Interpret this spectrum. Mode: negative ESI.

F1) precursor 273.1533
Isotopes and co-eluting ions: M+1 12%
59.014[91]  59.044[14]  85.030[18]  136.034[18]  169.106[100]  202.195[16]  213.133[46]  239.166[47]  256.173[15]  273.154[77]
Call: Ion formula probably C14H25O3S-. Elutes at 13.1 min. CE 30.
Fragment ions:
  273.154 C14H25O3S- precursor
  239.166 C14H23O3- (loss of H2S)
  213.133 C12H21OS- (loss of C2H4O2)
  169.106 C10H17S-
  85.030 C4H5O2-
  59.014 C2H3O2-

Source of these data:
Instrument: Thermo Scientific Q Exactive Plus
